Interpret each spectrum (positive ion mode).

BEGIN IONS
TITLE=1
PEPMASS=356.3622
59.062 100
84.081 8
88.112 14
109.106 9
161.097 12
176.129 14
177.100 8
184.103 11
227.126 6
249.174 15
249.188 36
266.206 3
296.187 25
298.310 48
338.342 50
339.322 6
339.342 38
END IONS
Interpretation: Small ions: 88.112 C5H14N+, 84.081 C5H10N+. Elutes at 3.7 min.

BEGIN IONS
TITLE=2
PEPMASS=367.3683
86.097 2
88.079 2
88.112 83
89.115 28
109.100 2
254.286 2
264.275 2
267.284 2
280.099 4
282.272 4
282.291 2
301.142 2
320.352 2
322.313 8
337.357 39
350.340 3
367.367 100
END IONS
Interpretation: Mass differences fit CH2O to 337.357. Small ions: 88.112 C5H14N+. Elutes at 3.9 min.

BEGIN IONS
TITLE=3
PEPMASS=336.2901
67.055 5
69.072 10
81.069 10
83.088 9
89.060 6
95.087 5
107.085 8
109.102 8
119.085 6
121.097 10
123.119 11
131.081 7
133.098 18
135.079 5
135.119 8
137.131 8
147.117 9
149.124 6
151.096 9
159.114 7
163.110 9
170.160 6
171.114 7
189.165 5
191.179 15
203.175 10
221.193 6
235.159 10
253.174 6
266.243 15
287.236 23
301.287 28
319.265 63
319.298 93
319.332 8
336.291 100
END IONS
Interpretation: Tentative composition C21H38NO2+. The call may need more than this one scan. Elutes at 4.0 min.

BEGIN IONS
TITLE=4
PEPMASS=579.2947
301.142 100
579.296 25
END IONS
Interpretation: Ion formula C32H44NaO8+; adduct and structure open. This scan alone may not settle the call. Confidence 0.94. Elutes at 4.4 min.
Assigned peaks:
579.296 precursor
301.142 C16H22NaO4+

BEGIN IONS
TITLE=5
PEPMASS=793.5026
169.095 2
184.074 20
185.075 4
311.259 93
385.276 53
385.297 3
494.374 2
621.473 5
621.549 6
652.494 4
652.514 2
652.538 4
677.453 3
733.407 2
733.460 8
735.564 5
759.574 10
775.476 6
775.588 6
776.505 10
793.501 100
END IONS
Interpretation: Tentative composition C44H74O10P+. Elutes at 4.6 min.
Assigned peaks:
793.501 precursor
621.473 C37H65O7+
385.276 C25H37O3+
311.259 C19H35O3+
184.074 C9H12O4+•

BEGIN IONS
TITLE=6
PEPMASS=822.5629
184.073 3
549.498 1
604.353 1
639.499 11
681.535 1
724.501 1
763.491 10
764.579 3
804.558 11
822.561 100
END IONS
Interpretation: Tentative composition C44H82NNaO9P+. Confidence 0.53. Elutes at 4.8 min.
Assigned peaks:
822.561 precursor
763.491 C41H73NaO9P+ loss of C3H9N
681.535 C42H75NaO3P+

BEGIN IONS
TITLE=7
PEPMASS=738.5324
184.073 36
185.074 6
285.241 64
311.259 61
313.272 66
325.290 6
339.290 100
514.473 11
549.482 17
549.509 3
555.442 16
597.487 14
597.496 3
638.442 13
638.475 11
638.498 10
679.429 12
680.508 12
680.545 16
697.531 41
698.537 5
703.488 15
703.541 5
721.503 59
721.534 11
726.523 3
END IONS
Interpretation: Tentative composition C38H77NO10P+. This scan alone may not settle the call. Confidence 0.88. Elutes at 5.0 min.
Assigned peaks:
721.503 C38H74O10P+ loss of NH3
703.488 C38H72O9P+ loss of H2O + NH3
638.498 C37H68NO7+
638.475 C33H69NO8P+
638.442 C32H65NO9P+
597.487 C32H70O7P+
555.442 C36H59O4+
339.290 C21H39O3+
325.290 C24H37+
313.272 C19H37O3+
311.259 C19H35O3+
285.241 C17H33O3+
184.073 C5H15NO4P+

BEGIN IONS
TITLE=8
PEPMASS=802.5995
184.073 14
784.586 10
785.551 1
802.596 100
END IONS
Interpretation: Likely formula C44H84NO9P ([M+H]+, ion C44H85NO9P+). Confidence 0.78. Elutes at 5.1 min.
Assigned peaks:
802.596 precursor
784.586 C44H83NO8P+ loss of H2O
184.073 C5H15NO4P+

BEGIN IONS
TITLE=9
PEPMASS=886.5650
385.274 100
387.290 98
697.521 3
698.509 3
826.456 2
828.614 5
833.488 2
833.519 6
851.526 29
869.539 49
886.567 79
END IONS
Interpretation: Mass differences fit NH3 to 869.539, H2O + NH3 to 851.526. Elutes at 5.1 min.

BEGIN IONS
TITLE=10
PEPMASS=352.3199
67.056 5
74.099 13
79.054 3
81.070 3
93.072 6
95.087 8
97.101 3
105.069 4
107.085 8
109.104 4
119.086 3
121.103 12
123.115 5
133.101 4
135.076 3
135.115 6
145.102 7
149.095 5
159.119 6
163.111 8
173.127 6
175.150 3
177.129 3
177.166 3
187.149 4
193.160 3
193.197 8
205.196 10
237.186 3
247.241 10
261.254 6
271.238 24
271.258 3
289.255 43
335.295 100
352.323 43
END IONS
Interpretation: Small ions: 145.102 C11H13+, 107.085 C8H11+. Elutes at 5.1 min.

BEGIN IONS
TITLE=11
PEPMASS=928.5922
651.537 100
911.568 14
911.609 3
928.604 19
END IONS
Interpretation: Tentatively the lipid PI 40:6 (C49H83O13P, [M+NH4]+). Confidence 0.58. Elutes at 5.9 min.
Assigned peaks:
911.568 C49H84O13P+ loss of NH3
651.537 C43H71O4+

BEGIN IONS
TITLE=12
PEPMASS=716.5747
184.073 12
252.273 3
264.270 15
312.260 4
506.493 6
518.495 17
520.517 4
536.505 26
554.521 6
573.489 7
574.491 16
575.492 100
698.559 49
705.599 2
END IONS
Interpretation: Ion formula C40H78NO9+; adduct and structure open. Class: Sphingolipids. Confidence 0.91. Elutes at 6.0 min.
Assigned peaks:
698.559 C40H76NO8+ loss of H2O
573.489 C37H65O4+
536.505 C34H66NO3+
518.495 C34H64NO2+
506.493 C33H64NO2+
264.270 C18H34N+
184.073 C9H12O4+•

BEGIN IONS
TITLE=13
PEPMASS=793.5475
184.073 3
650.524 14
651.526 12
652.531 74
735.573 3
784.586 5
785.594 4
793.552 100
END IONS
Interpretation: Tentative composition C44H78N2O8P+. Confidence 0.70. Elutes at 6.4 min.
Assigned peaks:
793.552 precursor
652.531 C42H70NO4+
184.073 C5H15NO4P+

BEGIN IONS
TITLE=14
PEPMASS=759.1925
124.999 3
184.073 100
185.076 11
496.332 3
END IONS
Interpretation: Tentative formulas, best first: C31H39N2O18S+ 0.12. Elutes at 6.6 min.

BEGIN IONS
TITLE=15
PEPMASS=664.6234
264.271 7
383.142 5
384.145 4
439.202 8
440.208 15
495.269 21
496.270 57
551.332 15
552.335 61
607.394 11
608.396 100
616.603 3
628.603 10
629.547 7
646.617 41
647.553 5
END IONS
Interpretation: Tentative composition C42H82NO4+. Elutes at 7.8 min.

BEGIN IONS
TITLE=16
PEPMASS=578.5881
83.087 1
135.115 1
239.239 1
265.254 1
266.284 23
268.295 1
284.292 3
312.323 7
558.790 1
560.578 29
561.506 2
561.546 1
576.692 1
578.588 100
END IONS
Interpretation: Mass differences fit H2O to 560.578. Tentative formulas, best first: C38H76NO2+ 0.96. Under C38H76NO2+: fragment formulas: 560.578 C38H74NO+, 266.284 C18H36N+. Elutes at 8.1 min.

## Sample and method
Organism: Homo sapiens
Time: 24 h
Material: cultured hepatoma cells
Treatment: oleic acid 200 uM
Method: positive mode QTOF lipidomics
Strain: HuH-7 Lok
Medium: delipidated serum DMEM
Genotype: PPP1R3B overexpression
Dataset: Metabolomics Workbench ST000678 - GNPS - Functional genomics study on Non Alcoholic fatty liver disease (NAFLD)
